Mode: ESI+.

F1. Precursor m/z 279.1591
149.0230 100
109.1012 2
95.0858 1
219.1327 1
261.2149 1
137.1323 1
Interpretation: [M+H]+ of C16H22O4; a weak lead is Dibutyl phthalate, CCCCOC(=O)c1ccccc1C(=O)OCCCC or something close to it. tR 82.6 min.
Structure candidates for C16H22O4 [M+H]+, most likely first: 0.52 Dibutyl phthalate, CCCCOC(=O)c1ccccc1C(=O)OCCCC | 0.07 Diisobutyl phthalate, CC(C)COC(=O)c1ccccc1C(=O)OCC(C)C | 0.05 MEHP, CCCCC(CC)COC(=O)c1ccccc1C(=O)O | 0.36 something else

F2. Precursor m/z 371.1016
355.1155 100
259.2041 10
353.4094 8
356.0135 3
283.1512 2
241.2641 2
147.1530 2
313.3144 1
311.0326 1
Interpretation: Reads as siloxane background ion. This scan alone may not settle the call. tR 82.8 min.

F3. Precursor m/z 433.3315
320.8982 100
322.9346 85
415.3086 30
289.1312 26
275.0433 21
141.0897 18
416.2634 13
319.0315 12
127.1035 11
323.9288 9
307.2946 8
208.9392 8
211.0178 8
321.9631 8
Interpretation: Ion formula probably C27H45O4+. Much of the strong signal is not assigned to this ion. tR 84.7 min.

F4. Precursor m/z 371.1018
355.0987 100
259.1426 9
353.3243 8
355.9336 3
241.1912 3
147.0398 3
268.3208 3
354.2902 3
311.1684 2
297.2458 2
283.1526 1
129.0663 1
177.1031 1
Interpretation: Reads as siloxane background ion. This scan alone may not settle the call. tR 85.1 min.

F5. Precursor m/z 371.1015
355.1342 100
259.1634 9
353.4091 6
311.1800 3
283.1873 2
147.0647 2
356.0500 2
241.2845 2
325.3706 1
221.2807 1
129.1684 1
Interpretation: Reads as siloxane background ion. This scan alone may not settle the call. tR 86.2 min.

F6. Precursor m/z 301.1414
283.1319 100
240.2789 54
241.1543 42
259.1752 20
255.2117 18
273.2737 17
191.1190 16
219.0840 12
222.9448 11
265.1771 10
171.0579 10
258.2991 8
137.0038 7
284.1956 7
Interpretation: Precursor loses H2O to 283.1319. Ion formula probably C16H22NaO4+. This ion alone may not settle the call. tR 86.7 min.

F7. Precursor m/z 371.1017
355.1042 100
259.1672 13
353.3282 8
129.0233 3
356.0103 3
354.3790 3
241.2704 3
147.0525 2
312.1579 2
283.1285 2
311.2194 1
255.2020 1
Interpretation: Reads as siloxane background ion. This scan alone may not settle the call. tR 87.3 min.

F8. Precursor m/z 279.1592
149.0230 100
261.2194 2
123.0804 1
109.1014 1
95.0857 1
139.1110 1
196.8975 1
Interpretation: [M+H]+ of C16H22O4; a weak lead is Dibutyl phthalate, CCCCOC(=O)c1ccccc1C(=O)OCCCC or something close to it. Likely class: Benzene and substituted derivatives. tR 88.2 min.
Structure candidates for C16H22O4 [M+H]+, most likely first: 0.52 Dibutyl phthalate, CCCCOC(=O)c1ccccc1C(=O)OCCCC | 0.07 Diisobutyl phthalate, CC(C)COC(=O)c1ccccc1C(=O)OCC(C)C | 0.05 MEHP, CCCCC(CC)COC(=O)c1ccccc1C(=O)O | 0.36 something else

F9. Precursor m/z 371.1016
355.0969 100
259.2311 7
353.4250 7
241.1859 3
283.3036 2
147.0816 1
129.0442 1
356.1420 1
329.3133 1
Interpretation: Reads as siloxane background ion. This scan alone may not settle the call. tR 88.4 min.

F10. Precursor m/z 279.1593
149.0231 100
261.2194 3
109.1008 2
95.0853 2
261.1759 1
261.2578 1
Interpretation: [M+H]+ of C16H22O4; a weak lead is Dibutyl phthalate, CCCCOC(=O)c1ccccc1C(=O)OCCCC or something close to it. tR 89.3 min.
Structure candidates for C16H22O4 [M+H]+, most likely first: 0.52 Dibutyl phthalate, CCCCOC(=O)c1ccccc1C(=O)OCCCC | 0.07 Diisobutyl phthalate, CC(C)COC(=O)c1ccccc1C(=O)OCC(C)C | 0.05 MEHP, CCCCC(CC)COC(=O)c1ccccc1C(=O)O | 0.36 something else

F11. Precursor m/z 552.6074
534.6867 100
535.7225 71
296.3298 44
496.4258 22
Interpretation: Ion formula probably C37H78NO+. tR 90.0 min.

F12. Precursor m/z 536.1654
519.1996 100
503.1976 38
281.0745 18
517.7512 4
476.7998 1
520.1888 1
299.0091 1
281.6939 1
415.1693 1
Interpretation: Reads as siloxane background ion. This scan alone may not settle the call. tR 90.0 min.

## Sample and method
Organism or sample type: Homo sapiens
Acquired on: LTQ Orbitrap Velos
Sample metadata: treatment: icMERS-CoV infection; time: 36 h; method: lipidomics LC-MS/MS, HSST3 column, positive mode; material: primary lung fibroblasts
Dataset: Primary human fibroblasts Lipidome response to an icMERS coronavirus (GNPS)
